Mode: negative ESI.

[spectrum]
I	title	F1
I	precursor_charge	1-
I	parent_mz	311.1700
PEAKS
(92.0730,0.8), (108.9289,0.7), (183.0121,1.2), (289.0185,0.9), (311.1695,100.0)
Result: Tentative composition C17H27O3S-. This scan alone may not settle the call. It comes off at 590 s. CE 24.

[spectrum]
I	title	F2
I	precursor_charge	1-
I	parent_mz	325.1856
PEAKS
(62.0004,0.8), (64.9403,0.9), (85.9841,0.8), (183.0123,1.0) = C8H7O3S-, (323.1609,1.2)
(325.1852,100.0) = C18H29O3S- (precursor)
Result: Ion C18H29O3S-, likely [M-H]- of C18H30O3S; structure open. Likely class: Benzene and substituted derivatives. This scan alone may not settle the call. (p = 0.87). It comes off at 586 s. CE 24.
Candidates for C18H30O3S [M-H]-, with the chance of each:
  4-dodecan-3-ylbenzenesulfonic acid, CCCCCCCCCC(CC)c1ccc(S(=O)(=O)O)cc1: 15%
  2-dodecylbenzenesulfonic acid, CCCCCCCCCCCCc1ccccc1S(=O)(=O)O: 7%
  4-dodecan-6-ylbenzenesulfonic acid, CCCCCCC(CCCCC)c1ccc(S(=O)(=O)O)cc1: 7%
  4-dodecan-5-ylbenzenesulfonic acid, CCCCCCCC(CCCC)c1ccc(S(=O)(=O)O)cc1: 6%
  Dodecylbenzenesulfonic acid, CCCCCCCCCCCCc1ccc(S(=O)(=O)O)cc1: 5%
  none of these: 60%

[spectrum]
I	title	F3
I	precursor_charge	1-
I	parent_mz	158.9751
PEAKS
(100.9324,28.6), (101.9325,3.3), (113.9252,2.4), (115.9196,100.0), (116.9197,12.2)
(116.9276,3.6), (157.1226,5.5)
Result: Reads as inorganic or metal-containing ion. (p = 0.80). It comes off at 587 s. CE 24.

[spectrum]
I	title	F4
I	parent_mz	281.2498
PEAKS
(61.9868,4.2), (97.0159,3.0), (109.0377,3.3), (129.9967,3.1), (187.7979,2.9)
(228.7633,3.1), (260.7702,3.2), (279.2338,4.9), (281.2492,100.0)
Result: Tentative composition C18H33O2-. It comes off at 589 s. CE 24.

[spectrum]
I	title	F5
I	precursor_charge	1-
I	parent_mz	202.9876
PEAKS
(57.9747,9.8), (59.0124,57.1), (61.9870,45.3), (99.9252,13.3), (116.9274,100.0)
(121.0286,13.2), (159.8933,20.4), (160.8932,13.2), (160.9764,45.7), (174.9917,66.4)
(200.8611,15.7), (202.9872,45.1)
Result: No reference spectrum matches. No formula scored well. Mass differences fit CO to 174.9917, C2H2O to 160.9764. It comes off at 586 s. CE 24.

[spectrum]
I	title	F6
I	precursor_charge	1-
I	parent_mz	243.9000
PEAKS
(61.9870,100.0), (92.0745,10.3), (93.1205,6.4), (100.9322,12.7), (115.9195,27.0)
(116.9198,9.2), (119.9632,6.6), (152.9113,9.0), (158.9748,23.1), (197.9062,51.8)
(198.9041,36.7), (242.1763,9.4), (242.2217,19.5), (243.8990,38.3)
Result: Reads as inorganic or metal-containing ion. (p = 0.80). It comes off at 590 s. CE 24.

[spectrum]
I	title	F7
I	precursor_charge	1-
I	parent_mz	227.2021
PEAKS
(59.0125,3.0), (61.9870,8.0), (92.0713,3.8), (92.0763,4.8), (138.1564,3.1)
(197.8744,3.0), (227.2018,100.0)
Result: Tentative composition C14H27O2-. This scan alone may not settle the call. It comes off at 591 s. CE 24.

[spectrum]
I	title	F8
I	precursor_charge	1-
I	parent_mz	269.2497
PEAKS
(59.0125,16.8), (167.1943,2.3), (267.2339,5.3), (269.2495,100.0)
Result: Ion C17H33O2-, likely [M-H]- of C17H34O2; structure open. It comes off at 588 s. CE 24.

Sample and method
Source: Homo sapiens
Acquired on: Thermo Q Exactive Orbitrap
Genotype: IFITM3 overexpression
Strain: THP1
Material: cultured cells
Run details: group: THP1 Oe-IFITM3; chromatography: Reversed phase; ACQUITY UPLC HSS T3 (150 x 2.1mm,1.8um)
Study: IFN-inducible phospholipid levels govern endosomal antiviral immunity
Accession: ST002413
